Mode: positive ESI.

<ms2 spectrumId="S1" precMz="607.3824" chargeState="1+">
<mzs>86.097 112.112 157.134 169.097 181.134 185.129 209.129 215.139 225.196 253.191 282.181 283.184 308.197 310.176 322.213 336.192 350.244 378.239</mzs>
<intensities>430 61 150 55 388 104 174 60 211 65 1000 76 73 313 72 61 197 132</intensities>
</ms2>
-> Small ions: 112.112 C7H14N+, 86.097 C5H12N+. Possible markers: 86.097 (leucine or isoleucine immonium). No formula scored well. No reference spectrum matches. tR 4.2 min.

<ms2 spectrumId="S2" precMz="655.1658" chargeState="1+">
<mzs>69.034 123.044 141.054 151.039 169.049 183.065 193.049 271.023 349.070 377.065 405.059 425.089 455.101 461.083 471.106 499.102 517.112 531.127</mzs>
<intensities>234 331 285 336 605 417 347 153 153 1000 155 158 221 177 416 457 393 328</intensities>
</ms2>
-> No formula scored well. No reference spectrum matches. tR 3.7 min.

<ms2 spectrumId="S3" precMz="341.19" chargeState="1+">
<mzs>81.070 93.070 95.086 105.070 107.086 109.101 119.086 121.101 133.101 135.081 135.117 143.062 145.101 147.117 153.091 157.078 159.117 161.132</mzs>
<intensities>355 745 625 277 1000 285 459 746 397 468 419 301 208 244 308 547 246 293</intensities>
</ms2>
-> Small ions: 119.086 C9H11+, 109.101 C8H13+, 107.086 C8H11+, 105.070 C8H9+, 95.086 C7H11+, 93.070 C7H9+, 81.070 C6H9+. No formula scored well. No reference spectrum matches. tR 3.8 min.

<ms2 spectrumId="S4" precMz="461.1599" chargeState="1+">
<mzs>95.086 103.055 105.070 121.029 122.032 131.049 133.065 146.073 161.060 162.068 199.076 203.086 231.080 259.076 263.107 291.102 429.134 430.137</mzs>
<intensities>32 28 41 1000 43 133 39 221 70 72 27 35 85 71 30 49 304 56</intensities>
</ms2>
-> No formula scored well. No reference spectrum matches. tR 4.1 min.

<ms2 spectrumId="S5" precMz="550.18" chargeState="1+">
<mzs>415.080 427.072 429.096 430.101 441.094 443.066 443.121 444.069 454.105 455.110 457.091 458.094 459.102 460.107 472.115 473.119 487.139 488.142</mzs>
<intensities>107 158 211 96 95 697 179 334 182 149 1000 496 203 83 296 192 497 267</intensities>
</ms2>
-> Ion formula probably C30H29O10+. The selected precursor is its M+1 isotope peak. tR 4.5 min.

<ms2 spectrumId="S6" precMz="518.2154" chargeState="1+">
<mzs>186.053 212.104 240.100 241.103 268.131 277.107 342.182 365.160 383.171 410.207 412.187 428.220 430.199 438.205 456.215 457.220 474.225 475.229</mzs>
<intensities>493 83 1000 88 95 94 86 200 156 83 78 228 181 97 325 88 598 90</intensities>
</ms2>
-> No formula scored well. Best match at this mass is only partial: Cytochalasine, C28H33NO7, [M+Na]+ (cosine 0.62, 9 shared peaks). tR 4.2 min.

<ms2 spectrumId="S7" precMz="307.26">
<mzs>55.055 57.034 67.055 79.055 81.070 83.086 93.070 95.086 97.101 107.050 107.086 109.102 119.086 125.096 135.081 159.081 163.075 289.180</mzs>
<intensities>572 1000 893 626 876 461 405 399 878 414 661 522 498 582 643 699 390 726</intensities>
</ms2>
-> Small ions: 107.086 C8H11+, 97.101 C7H13+, 95.086 C7H11+, 93.070 C7H9+, 83.086 C6H11+, 81.070 C6H9+, 79.055 C6H7+, 67.055 C5H7+, 57.034 C3H5O+, 55.055 C4H7+. No formula scored well. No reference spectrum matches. tR 4.3 min.

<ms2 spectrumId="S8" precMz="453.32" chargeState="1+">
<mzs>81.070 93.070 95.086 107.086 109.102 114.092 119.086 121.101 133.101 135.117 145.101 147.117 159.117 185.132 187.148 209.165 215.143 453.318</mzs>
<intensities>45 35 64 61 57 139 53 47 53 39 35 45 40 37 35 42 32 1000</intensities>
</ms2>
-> Small ions: 119.086 C9H11+, 109.102 C8H13+, 107.086 C8H11+, 95.086 C7H11+, 93.070 C7H9+, 81.070 C6H9+. No formula scored well. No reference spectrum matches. tR 4.5 min.

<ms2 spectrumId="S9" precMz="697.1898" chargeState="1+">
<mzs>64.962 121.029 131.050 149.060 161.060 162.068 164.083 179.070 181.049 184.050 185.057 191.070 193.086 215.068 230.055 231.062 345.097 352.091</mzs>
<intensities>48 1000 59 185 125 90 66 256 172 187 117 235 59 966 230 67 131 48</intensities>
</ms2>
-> No formula scored well. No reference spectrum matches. tR 4.4 min.

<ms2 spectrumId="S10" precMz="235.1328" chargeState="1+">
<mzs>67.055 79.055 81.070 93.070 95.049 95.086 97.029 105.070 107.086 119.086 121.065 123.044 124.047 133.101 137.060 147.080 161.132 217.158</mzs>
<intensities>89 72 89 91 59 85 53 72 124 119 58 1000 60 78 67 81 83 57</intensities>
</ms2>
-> Small ions: 119.086 C9H11+, 107.086 C8H11+, 105.070 C8H9+, 95.086 C7H11+, 93.070 C7H9+, 81.070 C6H9+, 79.055 C6H7+, 67.055 C5H7+. No formula scored well. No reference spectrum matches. tR 4.0 min.

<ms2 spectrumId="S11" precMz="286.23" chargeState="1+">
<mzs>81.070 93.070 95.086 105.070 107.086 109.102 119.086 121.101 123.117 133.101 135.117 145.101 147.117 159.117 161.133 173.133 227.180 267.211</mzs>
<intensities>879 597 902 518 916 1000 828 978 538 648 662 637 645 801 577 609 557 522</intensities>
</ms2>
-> Small ions: 119.086 C9H11+, 109.102 C8H13+, 107.086 C8H11+, 105.070 C8H9+, 95.086 C7H11+, 93.070 C7H9+, 81.070 C6H9+. No formula scored well. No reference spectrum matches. tR 4.4 min.

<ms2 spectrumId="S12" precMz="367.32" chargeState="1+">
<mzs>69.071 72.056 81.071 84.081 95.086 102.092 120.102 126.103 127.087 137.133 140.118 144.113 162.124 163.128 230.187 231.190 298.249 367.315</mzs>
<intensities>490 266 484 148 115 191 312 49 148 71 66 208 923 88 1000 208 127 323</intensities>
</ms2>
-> Small ions: 162.124 C6H16N3O2+, 137.133 C10H17+, 120.102 C5H14NO2+, 95.086 C7H11+, 84.081 C5H10N+, 81.071 C6H9+, 69.071 C5H9+. No formula scored well. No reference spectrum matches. tR 4.3 min.

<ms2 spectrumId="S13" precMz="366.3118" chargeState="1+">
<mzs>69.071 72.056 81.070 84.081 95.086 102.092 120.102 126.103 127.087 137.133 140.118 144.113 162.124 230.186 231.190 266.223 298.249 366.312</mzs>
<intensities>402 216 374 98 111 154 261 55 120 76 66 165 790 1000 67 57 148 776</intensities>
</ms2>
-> Small ions: 162.124 C6H16N3O2+, 137.133 C10H17+, 120.102 C5H14NO2+, 95.086 C7H11+, 84.081 C5H10N+, 81.070 C6H9+, 69.071 C5H9+. No formula scored well. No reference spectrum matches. tR 4.3 min.

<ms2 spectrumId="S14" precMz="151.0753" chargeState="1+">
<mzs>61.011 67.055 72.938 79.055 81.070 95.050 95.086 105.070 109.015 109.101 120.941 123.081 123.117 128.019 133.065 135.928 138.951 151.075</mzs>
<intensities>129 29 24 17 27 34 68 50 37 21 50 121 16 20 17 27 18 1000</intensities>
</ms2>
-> Small ions: 105.070 C8H9+, 95.086 C7H11+, 81.070 C6H9+, 79.055 C6H7+, 67.055 C5H7+. No formula scored well. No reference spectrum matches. tR 3.7 min.

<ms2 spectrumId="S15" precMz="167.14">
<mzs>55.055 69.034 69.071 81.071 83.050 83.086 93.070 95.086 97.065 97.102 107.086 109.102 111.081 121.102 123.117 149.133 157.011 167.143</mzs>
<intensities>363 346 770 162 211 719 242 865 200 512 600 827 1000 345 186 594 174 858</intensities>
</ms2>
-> No formula scored well. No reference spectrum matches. tR 4.1 min.

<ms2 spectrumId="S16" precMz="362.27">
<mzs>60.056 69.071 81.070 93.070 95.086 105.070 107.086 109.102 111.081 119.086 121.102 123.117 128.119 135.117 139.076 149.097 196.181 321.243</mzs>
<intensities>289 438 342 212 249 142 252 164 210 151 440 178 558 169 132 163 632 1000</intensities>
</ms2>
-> Small ions: 119.086 C9H11+, 109.102 C8H13+, 107.086 C8H11+, 105.070 C8H9+, 95.086 C7H11+, 93.070 C7H9+, 81.070 C6H9+, 69.071 C5H9+. No formula scored well. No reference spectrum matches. tR 4.1 min.

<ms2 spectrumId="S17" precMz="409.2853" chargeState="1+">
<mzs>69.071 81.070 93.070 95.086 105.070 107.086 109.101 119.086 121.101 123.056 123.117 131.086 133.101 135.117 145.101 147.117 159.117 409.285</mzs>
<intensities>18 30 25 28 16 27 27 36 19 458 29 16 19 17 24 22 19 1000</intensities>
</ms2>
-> Small ions: 119.086 C9H11+, 109.101 C8H13+, 107.086 C8H11+, 95.086 C7H11+, 93.070 C7H9+, 81.070 C6H9+. No formula scored well. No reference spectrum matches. tR 4.4 min.

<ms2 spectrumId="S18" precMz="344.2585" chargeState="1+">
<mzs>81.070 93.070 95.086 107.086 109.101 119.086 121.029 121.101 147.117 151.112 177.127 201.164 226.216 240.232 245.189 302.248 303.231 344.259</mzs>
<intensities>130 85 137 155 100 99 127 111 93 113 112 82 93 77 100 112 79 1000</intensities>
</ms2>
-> Small ions: 119.086 C9H11+, 109.101 C8H13+, 107.086 C8H11+, 95.086 C7H11+, 93.070 C7H9+, 81.070 C6H9+. No formula scored well. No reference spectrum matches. tR 4.0 min.

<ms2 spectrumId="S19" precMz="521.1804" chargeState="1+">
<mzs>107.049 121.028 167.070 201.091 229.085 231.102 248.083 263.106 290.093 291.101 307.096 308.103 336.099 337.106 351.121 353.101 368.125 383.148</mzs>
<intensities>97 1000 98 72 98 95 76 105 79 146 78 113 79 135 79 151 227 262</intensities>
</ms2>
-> No formula scored well. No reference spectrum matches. tR 3.7 min.

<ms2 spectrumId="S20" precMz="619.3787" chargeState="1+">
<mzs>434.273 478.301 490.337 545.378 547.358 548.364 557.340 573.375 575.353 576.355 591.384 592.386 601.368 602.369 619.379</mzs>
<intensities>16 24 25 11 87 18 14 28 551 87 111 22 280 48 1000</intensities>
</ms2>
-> No formula scored well. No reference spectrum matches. tR 3.8 min.

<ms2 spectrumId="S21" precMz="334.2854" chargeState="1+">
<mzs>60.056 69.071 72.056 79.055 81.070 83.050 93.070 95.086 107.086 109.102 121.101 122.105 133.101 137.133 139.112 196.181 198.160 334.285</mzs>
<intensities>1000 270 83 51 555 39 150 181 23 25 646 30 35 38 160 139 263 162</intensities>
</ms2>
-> Small ions: 95.086 C7H11+, 93.070 C7H9+, 81.070 C6H9+, 79.055 C6H7+, 69.071 C5H9+. No formula scored well. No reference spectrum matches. tR 4.2 min.

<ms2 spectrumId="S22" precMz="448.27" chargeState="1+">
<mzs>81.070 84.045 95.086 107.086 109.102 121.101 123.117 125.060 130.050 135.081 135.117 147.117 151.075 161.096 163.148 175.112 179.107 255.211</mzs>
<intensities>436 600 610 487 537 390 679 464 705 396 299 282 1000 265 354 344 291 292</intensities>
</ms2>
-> Small ions: 163.148 C12H19+, 130.050 C5H8NO3+, 109.102 C8H13+, 107.086 C8H11+, 95.086 C7H11+, 84.045 C4H6NO+, 81.070 C6H9+. Possible markers: 84.045 (glutamate or glutamine fragment). No formula scored well. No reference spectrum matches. tR 4.0 min.

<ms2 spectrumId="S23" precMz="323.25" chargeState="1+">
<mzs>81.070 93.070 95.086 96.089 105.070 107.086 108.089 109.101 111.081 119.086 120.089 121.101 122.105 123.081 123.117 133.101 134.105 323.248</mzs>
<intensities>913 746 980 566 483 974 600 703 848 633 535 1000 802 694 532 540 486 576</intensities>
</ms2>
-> Ion C18H32N3O2+, likely [M+H]+ of C18H31N3O2; structure open. The selected precursor is its M+1 isotope peak. tR 4.1 min.

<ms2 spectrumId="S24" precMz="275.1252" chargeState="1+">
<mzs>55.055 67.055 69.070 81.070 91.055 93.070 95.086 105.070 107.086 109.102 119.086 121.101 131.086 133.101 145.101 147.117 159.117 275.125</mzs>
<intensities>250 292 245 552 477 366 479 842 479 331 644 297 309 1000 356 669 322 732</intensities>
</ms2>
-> Small ions: 131.086 C10H11+, 119.086 C9H11+, 109.102 C8H13+, 107.086 C8H11+, 105.070 C8H9+, 95.086 C7H11+, 93.070 C7H9+, 91.055 C7H7+, 81.070 C6H9+, 69.070 C5H9+, 67.055 C5H7+, 55.055 C4H7+. Possible markers: 91.055 (benzyl or tropylium). No formula scored well. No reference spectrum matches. tR 4.0 min.

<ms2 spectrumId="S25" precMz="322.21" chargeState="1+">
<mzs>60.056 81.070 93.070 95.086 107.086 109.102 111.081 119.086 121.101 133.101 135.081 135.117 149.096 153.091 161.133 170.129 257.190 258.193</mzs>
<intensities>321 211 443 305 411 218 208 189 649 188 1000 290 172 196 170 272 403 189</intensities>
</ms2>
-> Ion formula probably C19H29O4+. The selected precursor is its M+1 isotope peak. tR 4.3 min.

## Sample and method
Organism: Euphorbiaceae
MS platform: Q-Exactive Plus
Preparation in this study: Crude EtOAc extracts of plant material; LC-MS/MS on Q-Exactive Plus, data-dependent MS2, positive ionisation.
Material: plant crude extract
Extract: ethyl acetate
Setting: New Caledonia
Method: Q-Exactive Plus, ddMS2, positive mode
Title: New Caledonian Euphorbiaceae part2
